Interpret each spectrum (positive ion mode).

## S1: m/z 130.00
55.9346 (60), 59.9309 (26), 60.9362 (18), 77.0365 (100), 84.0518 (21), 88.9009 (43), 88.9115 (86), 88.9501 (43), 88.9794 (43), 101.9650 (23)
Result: Reads as inorganic or metal-containing ion. A better scan would help confirm this. Eluted at 6.1 min.

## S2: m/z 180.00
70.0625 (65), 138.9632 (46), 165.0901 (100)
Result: Reads as inorganic or metal-containing ion. A better scan would help confirm this. Eluted at 6.1 min.

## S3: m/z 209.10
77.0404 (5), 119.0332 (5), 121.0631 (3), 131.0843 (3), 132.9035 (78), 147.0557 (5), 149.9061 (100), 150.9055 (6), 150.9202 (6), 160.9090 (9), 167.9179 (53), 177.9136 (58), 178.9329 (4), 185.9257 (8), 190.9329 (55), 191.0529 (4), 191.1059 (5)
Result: Reads as inorganic or metal-containing ion. Eluted at 6.1 min.

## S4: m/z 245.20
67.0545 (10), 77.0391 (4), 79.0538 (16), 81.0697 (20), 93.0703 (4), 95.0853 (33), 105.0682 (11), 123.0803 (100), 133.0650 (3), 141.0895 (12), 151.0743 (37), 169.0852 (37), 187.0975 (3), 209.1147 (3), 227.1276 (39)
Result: Reads as inorganic or metal-containing ion. A better scan would help confirm this. Eluted at 6.1 min.

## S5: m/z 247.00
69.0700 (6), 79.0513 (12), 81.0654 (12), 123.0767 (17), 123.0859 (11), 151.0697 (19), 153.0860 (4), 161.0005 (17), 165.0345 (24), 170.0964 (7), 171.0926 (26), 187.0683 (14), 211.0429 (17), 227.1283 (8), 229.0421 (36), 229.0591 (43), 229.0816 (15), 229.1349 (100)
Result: Reads as inorganic or metal-containing ion. A better scan would help confirm this. Eluted at 6.1 min.

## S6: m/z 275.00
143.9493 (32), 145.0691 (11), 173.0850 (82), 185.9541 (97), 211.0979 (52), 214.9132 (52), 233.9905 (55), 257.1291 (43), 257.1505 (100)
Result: Reads as inorganic or metal-containing ion. A better scan would help confirm this. Eluted at 6.1 min.

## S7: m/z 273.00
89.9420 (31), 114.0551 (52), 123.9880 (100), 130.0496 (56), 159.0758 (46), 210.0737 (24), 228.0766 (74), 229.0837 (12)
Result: Unassigned. Eluted at 6.1 min.

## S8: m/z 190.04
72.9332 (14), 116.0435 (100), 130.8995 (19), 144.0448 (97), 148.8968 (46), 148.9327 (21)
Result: Reads as inorganic or metal-containing ion. A better scan would help confirm this. Eluted at 6.1 min.

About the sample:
Organism or sample type: Mus musculus
MS platform: ABI Sciex 5600 TripleTOF
Study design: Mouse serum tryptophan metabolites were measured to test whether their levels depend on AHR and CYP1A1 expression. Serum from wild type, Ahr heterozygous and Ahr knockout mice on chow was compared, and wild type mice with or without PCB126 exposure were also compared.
Treatment: none (chow diet)
Genotype: wild type
Material: serum
This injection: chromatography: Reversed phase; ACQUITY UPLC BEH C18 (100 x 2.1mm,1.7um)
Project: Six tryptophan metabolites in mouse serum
